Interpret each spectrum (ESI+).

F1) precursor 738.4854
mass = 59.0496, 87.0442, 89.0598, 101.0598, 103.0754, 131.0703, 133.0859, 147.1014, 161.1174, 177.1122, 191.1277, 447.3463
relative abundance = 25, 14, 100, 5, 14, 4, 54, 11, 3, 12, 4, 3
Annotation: C33H72NO16+; most likely C33H68O16 as [M+NH4]+. No structure assigned. Class: Organooxygen compounds. Confidence 0.80. Eluted at 3.0 min.
Chance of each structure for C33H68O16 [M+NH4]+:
CCCOCCOCCOCCOCCOCCOCCOCCOCCOCCOCCOCCOCCOCCOCCOCCO: 0.20
not listed: 0.80
Annotated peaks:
59.0496: C3H7O+
87.0442: C4H7O2+
89.0598: C4H9O2+
101.0598: C5H9O2+
103.0754: C5H11O2+
133.0859: C6H13O3+
147.1014: C7H15O3+
177.1122: C8H17O4+

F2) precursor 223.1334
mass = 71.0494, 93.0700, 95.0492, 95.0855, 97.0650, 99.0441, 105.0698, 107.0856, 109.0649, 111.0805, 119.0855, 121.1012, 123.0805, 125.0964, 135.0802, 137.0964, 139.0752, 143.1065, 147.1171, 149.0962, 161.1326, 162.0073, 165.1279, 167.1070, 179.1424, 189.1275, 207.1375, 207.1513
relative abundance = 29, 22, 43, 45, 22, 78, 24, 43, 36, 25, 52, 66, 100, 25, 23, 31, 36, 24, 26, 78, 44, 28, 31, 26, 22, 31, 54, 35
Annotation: Tentative composition C13H19O3+. A better scan would help confirm this. Confidence 0.82. Eluted at 2.0 min.
Annotated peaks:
71.0494: C4H7O+
93.0700: C7H9+
95.0492: C6H7O+
95.0855: C7H11+
97.0650: C6H9O+
99.0441: C5H7O2+
105.0698: C8H9+
107.0856: C8H11+
109.0649: C7H9O+
111.0805: C7H11O+
119.0855: C9H11+
121.1012: C9H13+
123.0805: C8H11O+
125.0964: C8H13O+ loss of C5H6O2
135.0802: C9H11O+ loss of C4H8O2
137.0964: C9H13O+ loss of C4H6O2
139.0752: C8H11O2+ loss of C5H8O
143.1065: C8H15O2+ loss of C5H4O
147.1171: C11H15+ loss of C2H4O3
149.0962: C10H13O+ loss of C3H6O2
161.1326: C12H17+ loss of CH2O3
165.1279: C11H17O+ loss of C2H2O2
167.1070: C10H15O2+ loss of C3H4O
179.1424: C12H19O+ loss of CO2

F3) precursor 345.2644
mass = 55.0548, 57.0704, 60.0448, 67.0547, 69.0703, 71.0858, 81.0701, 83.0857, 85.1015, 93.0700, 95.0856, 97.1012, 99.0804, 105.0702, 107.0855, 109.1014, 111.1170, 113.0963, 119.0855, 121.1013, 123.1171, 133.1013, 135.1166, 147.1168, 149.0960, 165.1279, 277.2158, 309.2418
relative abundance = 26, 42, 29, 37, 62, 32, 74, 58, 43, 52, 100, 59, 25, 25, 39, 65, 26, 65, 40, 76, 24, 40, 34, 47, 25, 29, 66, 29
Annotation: A weak lead: FA 18:1;O3 methyl ester, C19H36O5, [M+H]+. Confidence 0.52. Eluted at 5.1 min.
Annotated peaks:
55.0548: C4H7+
57.0704: C4H9+
67.0547: C5H7+
69.0703: C5H9+
71.0858: C5H11+
81.0701: C6H9+
83.0857: C6H11+
85.1015: C6H13+
93.0700: C7H9+
95.0856: C7H11+
97.1012: C7H13+
99.0804: C6H11O+
105.0702: C8H9+
107.0855: C8H11+
109.1014: C8H13+
111.1170: C8H15+
113.0963: C7H13O+
119.0855: C9H11+
121.1013: C9H13+
123.1171: C9H15+
133.1013: C10H13+
135.1166: C10H15+
147.1168: C11H15+
149.0960: C10H13O+
165.1279: C11H17O+
277.2158: C18H29O2+ loss of CH8O3
309.2418: C19H33O3+ loss of 2 H2O

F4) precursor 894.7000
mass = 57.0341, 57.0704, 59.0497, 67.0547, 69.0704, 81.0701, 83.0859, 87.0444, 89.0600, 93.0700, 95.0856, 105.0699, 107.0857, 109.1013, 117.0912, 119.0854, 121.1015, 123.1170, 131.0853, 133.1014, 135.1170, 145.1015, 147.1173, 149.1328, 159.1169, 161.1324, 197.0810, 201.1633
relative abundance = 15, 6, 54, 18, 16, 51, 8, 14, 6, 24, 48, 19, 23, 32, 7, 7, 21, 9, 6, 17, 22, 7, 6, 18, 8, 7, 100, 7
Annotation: Low-mass fragments fit 161.1324 C12H17+, 159.1169 C12H15+, 149.1328 C11H17+, 147.1173 C11H15+, 145.1015 C11H13+, 135.1170 C10H15+, 133.1014 C10H13+, 131.0853 C10H11+, 123.1170 C9H15+, 121.1015 C9H13+, 119.0854 C9H11+, 117.0912 C6H13O2+, 109.1013 C8H13+, 107.0857 C8H11+, 105.0699 C8H9+, 95.0856 C7H11+, 93.0700 C7H9+, 89.0600 C4H9O2+, 87.0444 C4H7O2+, 83.0859 C6H11+, 81.0701 C6H9+, 69.0704 C5H9+, 67.0547 C5H7+, 59.0497 C3H7O+, 57.0704 C4H9+, 57.0341 C3H5O+. Eluted at 6.6 min.

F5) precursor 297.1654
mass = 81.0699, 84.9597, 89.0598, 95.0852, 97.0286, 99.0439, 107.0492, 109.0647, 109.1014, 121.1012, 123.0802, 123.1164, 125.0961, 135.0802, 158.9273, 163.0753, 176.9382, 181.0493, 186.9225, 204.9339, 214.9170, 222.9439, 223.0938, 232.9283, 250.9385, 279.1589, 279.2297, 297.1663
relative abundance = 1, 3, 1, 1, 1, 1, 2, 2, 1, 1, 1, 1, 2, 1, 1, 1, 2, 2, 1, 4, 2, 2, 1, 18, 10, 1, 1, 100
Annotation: Reads as inorganic or metal-containing ion. Confidence 0.80. Eluted at 2.1 min.

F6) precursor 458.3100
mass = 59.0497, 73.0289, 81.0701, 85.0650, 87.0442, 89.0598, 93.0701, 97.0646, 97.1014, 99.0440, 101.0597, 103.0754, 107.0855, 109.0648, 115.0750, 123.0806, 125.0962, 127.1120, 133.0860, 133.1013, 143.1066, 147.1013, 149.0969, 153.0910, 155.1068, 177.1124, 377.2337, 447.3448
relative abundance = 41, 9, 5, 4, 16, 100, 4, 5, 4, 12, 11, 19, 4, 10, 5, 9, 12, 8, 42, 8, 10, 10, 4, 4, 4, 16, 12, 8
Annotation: Ranked ion formulas (unconfirmed): C24H44NO7+ (score 0.62, explains 96%). Assuming C24H44NO7+: main product ions: 377.2337 C22H33O5+, 155.1068 C9H15O2+, 153.0910 C9H13O2+, 149.0969 C10H13O+, 147.1013 C7H15O3+, 143.1066 C8H15O2+, 133.1013 C10H13+, 127.1120 C8H15O+, 125.0962 C8H13O+, 123.0806 C8H11O+, 115.0750 C6H11O2+, 109.0648 C7H9O+, 107.0855 C8H11+, 103.0754 C5H11O2+, 101.0597 C5H9O2+, 99.0440 C5H7O2+, 97.1014 C7H13+, 97.0646 C6H9O+, 93.0701 C7H9+, 87.0442 C4H7O2+, 85.0650 C5H9O+, 81.0701 C6H9+, 73.0289 C3H5O2+, 59.0497 C3H7O+. Eluted at 3.4 min.

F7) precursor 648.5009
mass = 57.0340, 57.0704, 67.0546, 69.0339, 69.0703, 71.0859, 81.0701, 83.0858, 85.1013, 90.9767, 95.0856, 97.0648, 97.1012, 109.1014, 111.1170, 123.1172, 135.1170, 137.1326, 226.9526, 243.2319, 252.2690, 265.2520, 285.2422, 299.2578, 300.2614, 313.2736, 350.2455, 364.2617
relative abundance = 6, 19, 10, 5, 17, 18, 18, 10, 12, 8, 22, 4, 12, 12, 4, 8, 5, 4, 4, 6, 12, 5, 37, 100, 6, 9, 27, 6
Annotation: Low-mass fragments fit 123.1172 C9H15+, 109.1014 C8H13+, 97.1012 C7H13+, 95.0856 C7H11+, 85.1013 C6H13+, 83.0858 C6H11+, 81.0701 C6H9+, 71.0859 C5H11+, 69.0703 C5H9+, 69.0339 C4H5O+, 67.0546 C5H7+, 57.0704 C4H9+, 57.0340 C3H5O+. Ranked ion formulas (unconfirmed): C35H70NO9+ (score 0.15, explains 90%); C42H66NO4+ (score 0.11, explains 93%). Eluted at 7.7 min.

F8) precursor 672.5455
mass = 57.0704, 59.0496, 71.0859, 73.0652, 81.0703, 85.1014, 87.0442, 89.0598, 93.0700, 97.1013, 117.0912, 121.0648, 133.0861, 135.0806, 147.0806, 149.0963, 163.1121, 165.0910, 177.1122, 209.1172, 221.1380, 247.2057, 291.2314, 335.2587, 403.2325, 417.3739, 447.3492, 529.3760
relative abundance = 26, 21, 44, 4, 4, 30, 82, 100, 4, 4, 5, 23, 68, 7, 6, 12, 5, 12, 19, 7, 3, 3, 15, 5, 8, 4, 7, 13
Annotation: [M+NH4]+ of C38H70O8; a weak lead is CCCCCCCCCCCCCCCCCCc1ccc(OCCOCCOCCOCCOCCOCCOCCO)cc1 or something close to it. Confidence 0.52. Eluted at 6.2 min.
Chance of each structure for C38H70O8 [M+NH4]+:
CCCCCCCCCCCCCCCCCCc1ccc(OCCOCCOCCOCCOCCOCCOCCO)cc1: 0.26
CCCCCCCCCOCCOCCOCCOCCOCCOCCOCCOc1ccc(CCCCCCCCC)cc1 (in silico): 0.05
not listed: 0.69
Annotated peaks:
57.0704: C4H9+
59.0496: C3H7O+
71.0859: C5H11+
81.0703: C6H9+
85.1014: C6H13+
87.0442: C4H7O2+
97.1013: C7H13+
117.0912: C6H13O2+
121.0648: C8H9O+
135.0806: C9H11O+
147.0806: C10H11O+
149.0963: C10H13O+
163.1121: C11H15O+
165.0910: C10H13O2+
209.1172: C12H17O3+
291.2314: C19H31O2+
335.2587: C21H35O3+
403.2325: C20H35O8+
529.3760: C29H53O8+

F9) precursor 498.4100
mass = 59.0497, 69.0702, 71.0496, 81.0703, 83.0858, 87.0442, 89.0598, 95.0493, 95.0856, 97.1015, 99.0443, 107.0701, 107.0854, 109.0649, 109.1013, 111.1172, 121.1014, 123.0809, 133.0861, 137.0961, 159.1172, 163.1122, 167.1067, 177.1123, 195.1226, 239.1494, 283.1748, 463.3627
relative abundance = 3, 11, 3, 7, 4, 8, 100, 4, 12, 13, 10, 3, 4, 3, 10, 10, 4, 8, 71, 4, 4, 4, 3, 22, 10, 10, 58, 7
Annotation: Low-mass fragments fit 133.0861 C6H13O3+, 123.0809 C8H11O+, 111.1172 C8H15+, 109.1013 C8H13+, 99.0443 C5H7O2+, 97.1015 C7H13+, 95.0856 C7H11+, 89.0598 C4H9O2+, 87.0442 C4H7O2+, 81.0703 C6H9+, 69.0702 C5H9+. Commonly read as 133.0861 (polyethylene glycol unit), 89.0598 (polyethylene glycol unit), though other structures fit. Eluted at 4.7 min.

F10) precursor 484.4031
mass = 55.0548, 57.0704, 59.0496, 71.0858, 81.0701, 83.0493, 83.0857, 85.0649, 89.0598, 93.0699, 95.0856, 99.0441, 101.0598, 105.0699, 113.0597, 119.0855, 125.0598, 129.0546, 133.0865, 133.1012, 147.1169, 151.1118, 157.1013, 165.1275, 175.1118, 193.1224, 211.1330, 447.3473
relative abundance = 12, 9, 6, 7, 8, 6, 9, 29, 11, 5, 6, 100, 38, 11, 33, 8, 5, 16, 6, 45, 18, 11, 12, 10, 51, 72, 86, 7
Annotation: Low-mass fragments fit 165.1275 C11H17O+, 157.1013 C12H13+, 147.1169 C11H15+, 133.1012 C10H13+, 133.0865 C6H13O3+, 125.0598 C7H9O2+, 119.0855 C9H11+, 105.0699 C8H9+, 101.0598 C5H9O2+, 99.0441 C5H7O2+, 95.0856 C7H11+, 89.0598 C4H9O2+, 85.0649 C5H9O+, 83.0857 C6H11+, 83.0493 C5H7O+, 81.0701 C6H9+, 71.0858 C5H11+, 59.0496 C3H7O+, 57.0704 C4H9+, 55.0548 C4H7+. Eluted at 6.0 min.

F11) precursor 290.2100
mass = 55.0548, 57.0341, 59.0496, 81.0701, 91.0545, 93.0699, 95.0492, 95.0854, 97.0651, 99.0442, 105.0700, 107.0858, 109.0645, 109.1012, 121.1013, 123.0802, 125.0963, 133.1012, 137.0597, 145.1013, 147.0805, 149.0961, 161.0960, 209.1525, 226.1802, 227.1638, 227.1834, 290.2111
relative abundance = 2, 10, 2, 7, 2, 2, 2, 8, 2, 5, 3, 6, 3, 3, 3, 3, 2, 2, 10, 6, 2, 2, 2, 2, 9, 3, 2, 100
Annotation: Tentative composition C18H28NO2+. A better scan would help confirm this. Confidence 0.70. Eluted at 3.7 min.
Annotated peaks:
55.0548: C4H7+
57.0341: C3H5O+
59.0496: C3H7O+
81.0701: C6H9+
91.0545: C7H7+
93.0699: C7H9+
95.0492: C6H7O+
95.0854: C7H11+
97.0651: C6H9O+
99.0442: C5H7O2+
105.0700: C8H9+
107.0858: C8H11+
109.0645: C7H9O+
109.1012: C8H13+
121.1013: C9H13+
123.0802: C8H11O+
125.0963: C8H13O+
133.1012: C10H13+
137.0597: C8H9O2+
145.1013: C11H13+
147.0805: C10H11O+
149.0961: C10H13O+
161.0960: C11H13O+
226.1802: C13H24NO2+ loss of C5H4
290.2111: C18H28NO2+ (precursor)

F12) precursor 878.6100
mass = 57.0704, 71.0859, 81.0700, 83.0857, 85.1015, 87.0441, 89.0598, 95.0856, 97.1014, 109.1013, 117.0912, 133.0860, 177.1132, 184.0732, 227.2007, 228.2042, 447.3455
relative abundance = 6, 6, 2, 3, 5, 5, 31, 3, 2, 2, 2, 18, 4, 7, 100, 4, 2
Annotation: [M+NH4]+ of C42H84O17; probably CCCCCCCCCCCC(=O)OCCOCCOCCOCCOCCOCCOCCOCCOCCOCCOCCOCCOCCOCCOCCO or a near isomer. Confidence 0.73. Eluted at 5.3 min.
Chance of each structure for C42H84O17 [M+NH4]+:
CCCCCCCCCCCC(=O)OCCOCCOCCOCCOCCOCCOCCOCCOCCOCCOCCOCCOCCOCCOCCO: 0.73
not listed: 0.27
Annotated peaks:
57.0704: C4H9+
71.0859: C5H11+
85.1015: C6H13+
87.0441: C4H7O2+
89.0598: C4H9O2+
133.0860: C6H13O3+
227.2007: C14H27O2+

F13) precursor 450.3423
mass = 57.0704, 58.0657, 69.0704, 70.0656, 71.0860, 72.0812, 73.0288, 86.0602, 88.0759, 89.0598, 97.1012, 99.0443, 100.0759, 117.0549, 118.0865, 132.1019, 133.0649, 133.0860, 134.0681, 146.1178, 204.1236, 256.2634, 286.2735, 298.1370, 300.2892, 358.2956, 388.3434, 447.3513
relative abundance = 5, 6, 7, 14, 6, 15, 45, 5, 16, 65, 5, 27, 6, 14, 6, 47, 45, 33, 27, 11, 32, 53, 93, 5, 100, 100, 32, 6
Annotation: Ranked ion formulas (unconfirmed): C23H48NO7+ (score 0.68, explains 96%). Assuming C23H48NO7+: assigned ions: 388.3434 C22H46NO4+, 358.2956 C20H40NO4+, 300.2892 C18H38NO2+, 286.2735 C17H36NO2+, 256.2634 C16H34NO+, 204.1236 C9H18NO4+, 133.0860 C6H13O3+, 133.0649 C9H9O+, 117.0549 C5H9O3+, 99.0443 C5H7O2+, 97.1012 C7H13+, 89.0598 C4H9O2+, 73.0288 C3H5O2+, 71.0860 C5H11+, 69.0704 C5H9+, 57.0704 C4H9+. Eluted at 4.6 min.

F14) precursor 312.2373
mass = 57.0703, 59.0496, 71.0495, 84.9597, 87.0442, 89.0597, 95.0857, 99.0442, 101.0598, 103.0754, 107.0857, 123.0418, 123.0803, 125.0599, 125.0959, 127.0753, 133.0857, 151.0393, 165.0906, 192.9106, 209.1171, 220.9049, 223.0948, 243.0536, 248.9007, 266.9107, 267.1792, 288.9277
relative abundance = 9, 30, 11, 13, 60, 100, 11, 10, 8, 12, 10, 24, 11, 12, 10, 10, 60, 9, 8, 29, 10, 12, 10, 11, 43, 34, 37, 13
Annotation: Tentative composition C14H34NO6+. The call may need more than this one scan. Confidence 0.64. Eluted at 2.0 min.
Annotated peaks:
57.0703: C4H9+
59.0496: C3H7O+
71.0495: C4H7O+
87.0442: C4H7O2+
89.0597: C4H9O2+
95.0857: C7H11+
99.0442: C5H7O2+
101.0598: C5H9O2+
103.0754: C5H11O2+
107.0857: C8H11+
123.0803: C8H11O+
125.0599: C7H9O2+
125.0959: C8H13O+
127.0753: C7H11O2+
133.0857: C6H13O3+
165.0906: C10H13O2+
267.1792: C12H27O6+ loss of C2H7N

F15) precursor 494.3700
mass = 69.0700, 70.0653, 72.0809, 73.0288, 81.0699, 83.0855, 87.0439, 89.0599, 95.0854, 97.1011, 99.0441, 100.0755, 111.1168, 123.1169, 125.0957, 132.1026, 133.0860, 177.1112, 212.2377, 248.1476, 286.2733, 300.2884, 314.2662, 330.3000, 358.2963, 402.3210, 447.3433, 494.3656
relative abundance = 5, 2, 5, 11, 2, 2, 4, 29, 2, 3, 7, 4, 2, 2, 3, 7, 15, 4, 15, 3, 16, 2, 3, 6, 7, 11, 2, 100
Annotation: Low-mass fragments fit 133.0860 C6H13O3+, 132.1026 C6H14NO2+, 123.1169 C9H15+, 111.1168 C8H15+, 99.0441 C5H7O2+, 97.1011 C7H13+, 95.0854 C7H11+, 89.0599 C4H9O2+, 87.0439 C4H7O2+, 83.0855 C6H11+, 81.0699 C6H9+, 73.0288 C3H5O2+, 72.0809 C4H10N+, 70.0653 C4H8N+, 69.0700 C5H9+. Commonly read as 133.0860 (polyethylene glycol unit), 89.0599 (polyethylene glycol unit), though other structures fit. Ranked ion formulas (unconfirmed): C25H52NO8+ (score 0.23, explains 89%). Eluted at 4.6 min.

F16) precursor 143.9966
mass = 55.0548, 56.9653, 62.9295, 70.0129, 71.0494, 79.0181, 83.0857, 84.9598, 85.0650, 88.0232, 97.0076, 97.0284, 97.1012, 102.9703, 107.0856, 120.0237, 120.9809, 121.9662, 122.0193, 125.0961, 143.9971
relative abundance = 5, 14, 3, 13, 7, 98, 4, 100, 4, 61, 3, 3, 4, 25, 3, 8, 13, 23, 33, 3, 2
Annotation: Low-mass fragments fit 79.0181 C5H3O+. Eluted at 2.4 min.

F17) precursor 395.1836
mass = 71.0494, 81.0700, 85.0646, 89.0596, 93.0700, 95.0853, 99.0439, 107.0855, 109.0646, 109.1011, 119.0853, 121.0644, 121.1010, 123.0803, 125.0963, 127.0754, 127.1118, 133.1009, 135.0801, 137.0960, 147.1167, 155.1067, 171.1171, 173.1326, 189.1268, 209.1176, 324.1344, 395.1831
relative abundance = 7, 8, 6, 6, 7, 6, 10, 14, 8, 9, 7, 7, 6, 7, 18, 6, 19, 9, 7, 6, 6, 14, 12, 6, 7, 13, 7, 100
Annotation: [M+Na]+ of C22H28O5; probably meprednisone, CC1CC2C3CC=C4CC(=O)C=CC4(C)C3C(=O)CC2(C)C1(O)C(=O)CO or a near isomer. This ion alone may not settle the call. Confidence 0.72. Eluted at 3.7 min.
Annotated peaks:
71.0494: C4H7O+
81.0700: C6H9+
85.0646: C5H9O+
93.0700: C7H9+
95.0853: C7H11+
99.0439: C5H7O2+
107.0855: C8H11+
109.0646: C7H9O+
109.1011: C8H13+
119.0853: C9H11+
121.0644: C8H9O+
121.1010: C9H13+
123.0803: C8H11O+
125.0963: C8H13O+
127.0754: C7H11O2+
127.1118: C8H15O+
133.1009: C10H13+
135.0801: C9H11O+
137.0960: C9H13O+
147.1167: C11H15+
155.1067: C9H15O2+
171.1171: C13H15+
173.1326: C13H17+
189.1268: C13H17O+
209.1176: C12H17O3+
395.1831: C22H28NaO5+ (precursor)

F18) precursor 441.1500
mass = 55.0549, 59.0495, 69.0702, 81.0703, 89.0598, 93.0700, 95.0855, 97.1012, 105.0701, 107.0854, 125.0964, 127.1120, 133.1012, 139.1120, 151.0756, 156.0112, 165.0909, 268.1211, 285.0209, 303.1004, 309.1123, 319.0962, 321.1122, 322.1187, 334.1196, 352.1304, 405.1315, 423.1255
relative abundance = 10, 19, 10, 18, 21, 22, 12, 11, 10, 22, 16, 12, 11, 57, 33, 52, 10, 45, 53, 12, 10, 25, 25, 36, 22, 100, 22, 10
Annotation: Low-mass fragments fit 139.1120 C9H15O+, 133.1012 C10H13+, 127.1120 C8H15O+, 125.0964 C8H13O+, 107.0854 C8H11+, 105.0701 C8H9+, 97.1012 C7H13+, 95.0855 C7H11+, 93.0700 C7H9+, 89.0598 C4H9O2+, 81.0703 C6H9+, 69.0702 C5H9+, 59.0495 C3H7O+, 55.0549 C4H7+. Commonly read as 89.0598 (polyethylene glycol unit), though other structures fit. Eluted at 4.1 min.

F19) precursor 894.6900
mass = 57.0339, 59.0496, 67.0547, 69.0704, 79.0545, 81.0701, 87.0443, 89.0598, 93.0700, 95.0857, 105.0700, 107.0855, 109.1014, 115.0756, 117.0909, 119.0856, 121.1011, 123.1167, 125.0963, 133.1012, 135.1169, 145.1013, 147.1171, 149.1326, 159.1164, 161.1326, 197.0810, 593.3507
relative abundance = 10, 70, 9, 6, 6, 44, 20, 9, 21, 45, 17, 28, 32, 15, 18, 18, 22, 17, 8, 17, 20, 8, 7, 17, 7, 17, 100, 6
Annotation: Low-mass fragments fit 161.1326 C12H17+, 159.1164 C12H15+, 149.1326 C11H17+, 147.1171 C11H15+, 145.1013 C11H13+, 135.1169 C10H15+, 133.1012 C10H13+, 125.0963 C8H13O+, 123.1167 C9H15+, 121.1011 C9H13+, 119.0856 C9H11+, 115.0756 C6H11O2+, 109.1014 C8H13+, 107.0855 C8H11+, 105.0700 C8H9+, 95.0857 C7H11+, 93.0700 C7H9+, 89.0598 C4H9O2+, 87.0443 C4H7O2+, 81.0701 C6H9+, 79.0545 C6H7+, 69.0704 C5H9+, 67.0547 C5H7+, 59.0496 C3H7O+, 57.0339 C3H5O+. Eluted at 6.8 min.

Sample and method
Species: Homo sapiens
Acquired on: Q Exactive
Material: anal region
Method: C18 positive ESI, Q Exactive
Extract: ethanol-water (9:1)
Clinical group: healthy
Study: Amerindians UrbanizationGradient
